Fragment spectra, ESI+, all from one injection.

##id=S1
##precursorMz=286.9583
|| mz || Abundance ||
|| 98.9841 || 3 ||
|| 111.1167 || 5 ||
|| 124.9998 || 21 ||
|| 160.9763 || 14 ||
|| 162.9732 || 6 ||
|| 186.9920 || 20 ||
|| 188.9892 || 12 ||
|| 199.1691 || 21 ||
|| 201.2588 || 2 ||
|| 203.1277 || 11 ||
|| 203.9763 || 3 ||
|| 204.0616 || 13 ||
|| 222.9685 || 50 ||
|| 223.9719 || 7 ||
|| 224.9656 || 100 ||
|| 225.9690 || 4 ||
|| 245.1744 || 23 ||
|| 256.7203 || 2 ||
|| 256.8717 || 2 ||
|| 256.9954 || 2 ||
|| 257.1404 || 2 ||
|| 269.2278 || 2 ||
Reads as inorganic or metal-containing ion. RT = 1606 s

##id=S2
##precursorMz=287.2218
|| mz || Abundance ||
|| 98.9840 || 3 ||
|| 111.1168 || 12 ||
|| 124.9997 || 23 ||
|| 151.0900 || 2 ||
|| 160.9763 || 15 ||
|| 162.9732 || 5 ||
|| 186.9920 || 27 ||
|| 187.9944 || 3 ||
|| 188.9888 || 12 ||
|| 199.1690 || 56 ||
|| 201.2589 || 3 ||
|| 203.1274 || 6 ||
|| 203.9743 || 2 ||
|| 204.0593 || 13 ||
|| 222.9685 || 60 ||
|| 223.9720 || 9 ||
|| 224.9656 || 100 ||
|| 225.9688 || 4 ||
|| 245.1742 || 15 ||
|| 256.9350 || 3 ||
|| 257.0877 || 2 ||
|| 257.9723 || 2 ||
Losses from the precursor: C3H6 to 245.1742. RT = 1614 s

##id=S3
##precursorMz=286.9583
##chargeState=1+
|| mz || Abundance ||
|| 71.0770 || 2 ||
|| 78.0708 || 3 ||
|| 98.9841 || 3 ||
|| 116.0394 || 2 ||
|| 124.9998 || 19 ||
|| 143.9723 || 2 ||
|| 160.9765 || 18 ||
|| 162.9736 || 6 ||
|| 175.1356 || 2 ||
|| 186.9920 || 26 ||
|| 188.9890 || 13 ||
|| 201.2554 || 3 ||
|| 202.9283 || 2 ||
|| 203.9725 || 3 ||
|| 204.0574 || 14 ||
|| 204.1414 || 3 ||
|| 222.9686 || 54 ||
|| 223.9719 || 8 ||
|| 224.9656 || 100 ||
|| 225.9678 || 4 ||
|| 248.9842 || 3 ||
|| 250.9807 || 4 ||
Ion formula C6H13Cl3O4P+; adduct and structure open. What was isolated is the M+2 isotope of that ion. RT = 1646 s

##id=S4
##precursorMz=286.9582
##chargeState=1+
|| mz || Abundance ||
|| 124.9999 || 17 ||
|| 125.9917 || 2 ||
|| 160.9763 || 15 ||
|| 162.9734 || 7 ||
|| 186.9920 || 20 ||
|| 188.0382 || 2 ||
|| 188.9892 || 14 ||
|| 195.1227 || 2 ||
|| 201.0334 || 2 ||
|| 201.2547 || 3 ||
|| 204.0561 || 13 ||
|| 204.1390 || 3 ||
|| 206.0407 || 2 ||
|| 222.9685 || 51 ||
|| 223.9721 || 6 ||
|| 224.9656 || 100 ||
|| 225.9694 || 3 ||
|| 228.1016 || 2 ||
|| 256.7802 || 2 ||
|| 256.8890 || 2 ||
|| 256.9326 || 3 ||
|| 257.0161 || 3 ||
Tentative composition C6H13Cl3O4P+. What was isolated is the M+2 isotope of that ion. RT = 1667 s

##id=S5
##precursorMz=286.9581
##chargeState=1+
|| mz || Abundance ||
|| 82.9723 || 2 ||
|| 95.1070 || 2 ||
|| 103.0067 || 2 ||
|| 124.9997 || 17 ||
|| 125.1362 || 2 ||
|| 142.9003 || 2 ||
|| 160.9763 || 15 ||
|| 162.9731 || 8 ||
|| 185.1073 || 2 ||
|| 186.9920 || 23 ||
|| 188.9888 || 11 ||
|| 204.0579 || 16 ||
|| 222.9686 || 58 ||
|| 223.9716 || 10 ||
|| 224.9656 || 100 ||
Tentative composition C6H13Cl3O4P+. What was isolated is the M+2 isotope of that ion. RT = 1735 s

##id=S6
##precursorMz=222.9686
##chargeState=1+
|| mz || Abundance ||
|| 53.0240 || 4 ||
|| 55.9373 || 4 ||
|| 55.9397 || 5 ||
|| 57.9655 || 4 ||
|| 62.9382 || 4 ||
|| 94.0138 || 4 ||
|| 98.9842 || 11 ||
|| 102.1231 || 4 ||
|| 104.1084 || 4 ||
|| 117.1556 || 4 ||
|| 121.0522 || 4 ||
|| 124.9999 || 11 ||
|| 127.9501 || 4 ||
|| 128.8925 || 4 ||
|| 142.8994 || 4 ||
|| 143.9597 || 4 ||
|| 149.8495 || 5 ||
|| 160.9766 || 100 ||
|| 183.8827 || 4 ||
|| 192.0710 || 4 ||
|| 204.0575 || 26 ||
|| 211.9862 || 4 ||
Tentative composition C4H10Cl2O4P+. May be an in-source fragment. RT = 1741 s

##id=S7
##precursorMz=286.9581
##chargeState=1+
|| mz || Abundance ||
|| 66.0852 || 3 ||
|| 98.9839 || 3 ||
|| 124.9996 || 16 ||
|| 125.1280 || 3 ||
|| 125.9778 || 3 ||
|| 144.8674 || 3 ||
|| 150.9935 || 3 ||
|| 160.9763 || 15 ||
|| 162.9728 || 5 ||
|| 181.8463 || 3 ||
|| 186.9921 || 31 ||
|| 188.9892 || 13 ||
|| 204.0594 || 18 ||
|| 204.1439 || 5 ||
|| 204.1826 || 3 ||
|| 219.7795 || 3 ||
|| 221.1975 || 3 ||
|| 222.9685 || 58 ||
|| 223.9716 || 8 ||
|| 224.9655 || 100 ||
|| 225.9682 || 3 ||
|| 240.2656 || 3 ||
Tentative composition C6H13Cl3O4P+. What was isolated is the M+2 isotope of that ion. RT = 1771 s

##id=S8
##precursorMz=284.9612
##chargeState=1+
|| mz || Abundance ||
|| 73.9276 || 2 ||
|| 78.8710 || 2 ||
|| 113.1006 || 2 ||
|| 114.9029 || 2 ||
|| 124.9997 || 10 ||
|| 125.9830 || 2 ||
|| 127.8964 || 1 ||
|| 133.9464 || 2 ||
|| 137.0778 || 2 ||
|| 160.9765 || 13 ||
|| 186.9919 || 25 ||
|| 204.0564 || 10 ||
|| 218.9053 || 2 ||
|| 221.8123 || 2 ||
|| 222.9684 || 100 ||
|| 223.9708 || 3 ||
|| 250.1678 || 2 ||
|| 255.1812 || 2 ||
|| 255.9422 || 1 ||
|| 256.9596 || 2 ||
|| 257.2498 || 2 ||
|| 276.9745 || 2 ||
Tentative composition C6H13Cl3O4P+. The call may need more than this one scan. RT = 1774 s.
Possible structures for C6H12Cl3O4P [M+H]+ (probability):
  0.51 Tris(2-chloroethyl) phosphate, O=P(OCCCl)(OCCCl)OCCCl
  0.49 something else

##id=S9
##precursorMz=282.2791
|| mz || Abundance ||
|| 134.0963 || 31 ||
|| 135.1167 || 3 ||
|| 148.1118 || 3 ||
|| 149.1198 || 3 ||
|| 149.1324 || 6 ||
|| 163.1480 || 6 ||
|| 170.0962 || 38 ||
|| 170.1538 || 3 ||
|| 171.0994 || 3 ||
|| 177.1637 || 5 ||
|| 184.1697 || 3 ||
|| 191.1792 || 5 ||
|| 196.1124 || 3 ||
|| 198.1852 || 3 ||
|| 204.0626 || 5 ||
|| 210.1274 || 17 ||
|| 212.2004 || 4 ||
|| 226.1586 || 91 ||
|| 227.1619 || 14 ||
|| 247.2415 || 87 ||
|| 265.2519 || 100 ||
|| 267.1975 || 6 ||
Ion formula C18H36NO+; adduct and structure open. RT = 1838 s

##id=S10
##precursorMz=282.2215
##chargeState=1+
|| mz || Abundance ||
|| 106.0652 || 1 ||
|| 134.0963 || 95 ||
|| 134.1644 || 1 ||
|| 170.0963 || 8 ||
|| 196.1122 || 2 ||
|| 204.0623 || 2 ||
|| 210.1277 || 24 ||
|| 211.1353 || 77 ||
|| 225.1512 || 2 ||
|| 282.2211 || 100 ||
Tentatively N-phenyl-4-(2,4,4-trimethylpentan-2-yl)aniline, CC(C)(C)CC(C)(C)c1ccc(Nc2ccccc2)cc1 (C20H27N, [M+H]+). RT = 1868 s.
Possible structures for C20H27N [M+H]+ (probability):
  0.55 N-phenyl-4-(2,4,4-trimethylpentan-2-yl)aniline, CC(C)(C)CC(C)(C)c1ccc(Nc2ccccc2)cc1
  0.10 DBDPA, CC(C)(C)c1ccc(Nc2ccc(C(C)(C)C)cc2)cc1
  0.06 4-(2-methylheptan-2-yl)-N-phenylaniline, CCCCCC(C)(C)c1ccc(Nc2ccccc2)cc1
  0.29 something else
Peaks:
  282.2211 = C20H28N+ precursor
  211.1353 = C15H17N+•
  210.1277 = C15H16N+ (loss of C5H12)
  170.0963 = C12H12N+ (loss of C8H16)
  134.0963 = C9H12N+ (loss of C11H16)

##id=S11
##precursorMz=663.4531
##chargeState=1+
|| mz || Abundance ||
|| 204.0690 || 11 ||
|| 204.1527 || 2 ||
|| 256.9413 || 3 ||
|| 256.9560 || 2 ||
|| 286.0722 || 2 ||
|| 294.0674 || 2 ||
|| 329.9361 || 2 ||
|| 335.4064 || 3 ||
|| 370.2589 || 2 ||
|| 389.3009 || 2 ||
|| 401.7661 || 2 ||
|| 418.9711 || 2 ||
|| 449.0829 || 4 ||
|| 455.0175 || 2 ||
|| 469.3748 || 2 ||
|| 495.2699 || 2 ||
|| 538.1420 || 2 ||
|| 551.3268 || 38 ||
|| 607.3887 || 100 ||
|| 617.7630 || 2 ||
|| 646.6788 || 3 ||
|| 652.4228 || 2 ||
Tentative composition C42H64O4P+. RT = 1940 s

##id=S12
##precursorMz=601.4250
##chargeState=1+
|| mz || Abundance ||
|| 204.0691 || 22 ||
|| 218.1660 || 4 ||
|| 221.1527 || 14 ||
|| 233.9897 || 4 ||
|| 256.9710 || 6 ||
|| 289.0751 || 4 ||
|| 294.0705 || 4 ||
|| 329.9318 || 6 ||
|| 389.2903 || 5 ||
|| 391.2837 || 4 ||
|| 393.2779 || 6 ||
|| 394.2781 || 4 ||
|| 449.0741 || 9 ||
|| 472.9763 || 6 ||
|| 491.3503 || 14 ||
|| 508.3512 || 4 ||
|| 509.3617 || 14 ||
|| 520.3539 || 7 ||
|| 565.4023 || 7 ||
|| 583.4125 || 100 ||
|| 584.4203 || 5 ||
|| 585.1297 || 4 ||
Tentative composition C40H57O4+. RT = 1948 s

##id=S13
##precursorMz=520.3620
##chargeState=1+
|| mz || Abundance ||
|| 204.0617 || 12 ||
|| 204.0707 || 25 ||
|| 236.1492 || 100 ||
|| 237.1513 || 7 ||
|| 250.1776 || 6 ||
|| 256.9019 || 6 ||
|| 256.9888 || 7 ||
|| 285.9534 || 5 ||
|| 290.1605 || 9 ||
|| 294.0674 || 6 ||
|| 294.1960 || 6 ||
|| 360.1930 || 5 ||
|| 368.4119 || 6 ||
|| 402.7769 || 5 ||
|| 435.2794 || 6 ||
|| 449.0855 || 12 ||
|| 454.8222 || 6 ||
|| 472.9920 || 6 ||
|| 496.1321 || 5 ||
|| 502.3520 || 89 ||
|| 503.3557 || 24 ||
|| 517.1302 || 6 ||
Tentative formulas, best first: C30H50NO6+ 0.61. Under C30H50NO6+: fragments: 502.3520 C30H48NO5+, 290.1605 C13H24NO6+, 236.1492 C10H22NO5+. Losses from the precursor: H2O to 502.3520. RT = 1970 s

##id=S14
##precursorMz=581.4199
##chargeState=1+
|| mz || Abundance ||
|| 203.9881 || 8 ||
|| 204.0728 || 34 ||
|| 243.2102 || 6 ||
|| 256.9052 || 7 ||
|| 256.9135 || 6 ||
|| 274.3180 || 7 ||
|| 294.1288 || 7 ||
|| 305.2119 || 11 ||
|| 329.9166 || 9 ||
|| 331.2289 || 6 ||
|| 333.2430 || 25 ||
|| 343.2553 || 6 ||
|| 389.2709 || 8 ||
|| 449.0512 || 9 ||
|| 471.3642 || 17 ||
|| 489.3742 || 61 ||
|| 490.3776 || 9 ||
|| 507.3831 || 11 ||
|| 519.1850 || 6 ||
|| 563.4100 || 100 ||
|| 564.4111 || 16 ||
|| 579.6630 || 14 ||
Likely formula C37H56O5 ([M+H]+, ion C37H57O5+). RT = 2047 s.
Peaks:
  563.4100 = C37H55O4+ (loss of H2O)
  507.3831 = C34H51O3+ (loss of C3H6O2)
  333.2430 = C21H33O3+
  305.2119 = C19H29O3+
  243.2102 = C18H27+

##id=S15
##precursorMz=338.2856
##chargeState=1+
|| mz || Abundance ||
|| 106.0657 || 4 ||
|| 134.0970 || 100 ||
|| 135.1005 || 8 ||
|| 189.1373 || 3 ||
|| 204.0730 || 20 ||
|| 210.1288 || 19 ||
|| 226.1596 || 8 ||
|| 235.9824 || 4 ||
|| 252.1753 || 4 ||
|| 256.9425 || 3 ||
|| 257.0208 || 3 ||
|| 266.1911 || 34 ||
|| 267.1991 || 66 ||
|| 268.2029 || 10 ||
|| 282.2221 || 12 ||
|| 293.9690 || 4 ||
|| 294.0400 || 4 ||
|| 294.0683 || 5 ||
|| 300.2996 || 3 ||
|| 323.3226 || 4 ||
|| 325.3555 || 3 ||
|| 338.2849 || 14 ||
Likely CC(C)(C)CC(C)(C)c1ccc(Nc2ccc(C(C)(C)C)cc2)cc1 (C24H35N, [M+H]+). RT = 2080 s.
Possible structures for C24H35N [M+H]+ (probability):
  0.73 CC(C)(C)CC(C)(C)c1ccc(Nc2ccc(C(C)(C)C)cc2)cc1
  0.27 something else
Peaks:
  338.2849 = C24H36N+ precursor
  282.2221 = C20H28N+ (loss of C4H8)
  267.1991 = C19H25N+•
  266.1911 = C19H24N+ (piece *C(C)(C)c1ccc(Nc2ccc(C(C)(C)C)cc2)cc1)
  252.1753 = C18H22N+ (loss of C6H14)
  226.1596 = C16H20N+ (piece *c1ccc(Nc2ccc(C(C)(C)C)cc2)cc1)
  134.0970 = C9H12N+

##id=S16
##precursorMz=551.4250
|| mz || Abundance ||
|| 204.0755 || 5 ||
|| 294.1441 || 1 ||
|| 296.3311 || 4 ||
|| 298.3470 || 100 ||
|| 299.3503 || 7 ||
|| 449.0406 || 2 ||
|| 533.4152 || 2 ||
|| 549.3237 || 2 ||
Ion formula C40H55O+; adduct and structure open. A better scan would help confirm this. RT = 2157 s

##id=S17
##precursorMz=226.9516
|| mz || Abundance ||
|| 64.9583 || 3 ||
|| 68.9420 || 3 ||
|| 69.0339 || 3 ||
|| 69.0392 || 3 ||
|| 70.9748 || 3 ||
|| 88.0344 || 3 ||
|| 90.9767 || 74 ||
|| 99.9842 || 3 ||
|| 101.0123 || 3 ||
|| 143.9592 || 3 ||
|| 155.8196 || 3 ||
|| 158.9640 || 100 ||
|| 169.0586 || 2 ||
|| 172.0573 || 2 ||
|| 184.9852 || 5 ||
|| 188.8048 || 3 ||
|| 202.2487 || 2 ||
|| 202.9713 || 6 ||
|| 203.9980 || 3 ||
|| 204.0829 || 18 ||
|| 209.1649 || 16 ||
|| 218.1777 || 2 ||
Reads as inorganic or metal-containing ion. RT = 2280 s

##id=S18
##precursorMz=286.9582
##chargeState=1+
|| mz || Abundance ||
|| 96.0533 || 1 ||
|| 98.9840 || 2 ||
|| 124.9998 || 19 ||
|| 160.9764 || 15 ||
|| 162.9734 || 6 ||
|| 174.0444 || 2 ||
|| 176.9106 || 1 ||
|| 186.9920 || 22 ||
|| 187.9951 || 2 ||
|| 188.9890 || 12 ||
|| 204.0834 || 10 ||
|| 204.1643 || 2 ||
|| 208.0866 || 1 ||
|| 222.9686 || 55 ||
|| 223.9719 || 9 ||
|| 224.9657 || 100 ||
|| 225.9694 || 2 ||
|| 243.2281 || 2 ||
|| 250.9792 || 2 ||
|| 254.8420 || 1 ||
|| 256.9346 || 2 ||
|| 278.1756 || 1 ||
Tentative composition C6H13Cl3O4P+. What was isolated is the M+2 isotope of that ion. RT = 2292 s

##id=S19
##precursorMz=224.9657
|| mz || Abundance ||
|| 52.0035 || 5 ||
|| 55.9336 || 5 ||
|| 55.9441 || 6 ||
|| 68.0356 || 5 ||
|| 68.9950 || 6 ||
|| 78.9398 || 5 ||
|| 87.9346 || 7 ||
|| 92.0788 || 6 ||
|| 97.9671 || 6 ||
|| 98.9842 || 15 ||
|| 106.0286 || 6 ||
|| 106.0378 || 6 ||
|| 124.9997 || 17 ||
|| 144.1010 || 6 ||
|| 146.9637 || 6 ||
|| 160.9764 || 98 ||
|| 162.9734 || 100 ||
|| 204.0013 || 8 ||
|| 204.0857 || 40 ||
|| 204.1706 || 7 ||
Reads as inorganic or metal-containing ion. RT = 2299 s

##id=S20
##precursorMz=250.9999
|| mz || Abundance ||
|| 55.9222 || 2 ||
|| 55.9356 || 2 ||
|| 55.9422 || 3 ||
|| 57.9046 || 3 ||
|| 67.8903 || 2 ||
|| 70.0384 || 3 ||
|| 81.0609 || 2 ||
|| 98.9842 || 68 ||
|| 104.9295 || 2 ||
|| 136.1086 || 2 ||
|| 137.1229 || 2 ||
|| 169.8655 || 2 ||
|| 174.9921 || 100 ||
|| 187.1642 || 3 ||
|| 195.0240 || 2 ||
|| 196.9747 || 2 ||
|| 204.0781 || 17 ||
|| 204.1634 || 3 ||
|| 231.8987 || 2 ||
Tentatively Bis-(1-chloro-2-propyl) phosphate, CC(CCl)OP(=O)(O)OC(C)CCl (C6H13Cl2O4P, [M+H]+). A better scan would help confirm this. RT = 2418 s.
Possible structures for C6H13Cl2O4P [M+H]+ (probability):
  0.60 Bis-(1-chloro-2-propyl) phosphate, CC(CCl)OP(=O)(O)OC(C)CCl
  0.40 something else

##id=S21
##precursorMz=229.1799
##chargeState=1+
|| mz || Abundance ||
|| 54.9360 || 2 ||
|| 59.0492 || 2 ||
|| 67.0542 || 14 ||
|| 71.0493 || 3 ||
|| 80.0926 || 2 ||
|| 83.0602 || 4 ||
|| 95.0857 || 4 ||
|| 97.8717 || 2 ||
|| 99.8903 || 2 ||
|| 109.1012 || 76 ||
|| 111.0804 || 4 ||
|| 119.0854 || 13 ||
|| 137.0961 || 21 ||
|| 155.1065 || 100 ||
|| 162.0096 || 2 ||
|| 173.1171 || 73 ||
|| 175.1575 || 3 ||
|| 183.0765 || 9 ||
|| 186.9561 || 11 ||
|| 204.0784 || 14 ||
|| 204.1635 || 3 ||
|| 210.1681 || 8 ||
Likely formula C13H24O3 ([M+H]+, ion C13H25O3+). RT = 2420 s.
Peaks:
  173.1171 = C9H17O3+ (loss of C4H8)
  155.1065 = C9H15O2+ (loss of C4H10O)
  119.0854 = C9H11+ (loss of C4H14O3)
  109.1012 = C8H13+ (loss of C5H12O3)
  95.0857 = C7H11+ (loss of C6H14O3)
  67.0542 = C5H7+ (loss of C8H18O3)

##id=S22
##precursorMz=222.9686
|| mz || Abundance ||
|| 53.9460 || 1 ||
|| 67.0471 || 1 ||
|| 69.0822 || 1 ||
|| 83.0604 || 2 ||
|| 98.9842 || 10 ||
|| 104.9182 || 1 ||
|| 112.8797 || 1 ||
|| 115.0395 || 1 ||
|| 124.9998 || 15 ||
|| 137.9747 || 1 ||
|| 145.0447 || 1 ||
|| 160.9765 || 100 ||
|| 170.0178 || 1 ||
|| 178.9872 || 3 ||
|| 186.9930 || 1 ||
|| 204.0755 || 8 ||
Tentative composition C4H10Cl2O4P+. May be an in-source fragment. RT = 2447 s

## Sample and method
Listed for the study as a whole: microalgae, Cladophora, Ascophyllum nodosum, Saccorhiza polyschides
Mass spectrometer: LTQ Orbitrap
Study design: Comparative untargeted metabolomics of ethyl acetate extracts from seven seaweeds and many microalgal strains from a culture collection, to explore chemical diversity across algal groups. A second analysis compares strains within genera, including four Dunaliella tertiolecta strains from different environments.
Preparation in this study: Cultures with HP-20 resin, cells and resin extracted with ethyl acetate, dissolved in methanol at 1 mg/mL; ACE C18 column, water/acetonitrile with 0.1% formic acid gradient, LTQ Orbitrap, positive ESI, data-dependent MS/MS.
Strain: CCAP 66-22A
Extract: ethyl acetate
Material: microalgal culture extract
Data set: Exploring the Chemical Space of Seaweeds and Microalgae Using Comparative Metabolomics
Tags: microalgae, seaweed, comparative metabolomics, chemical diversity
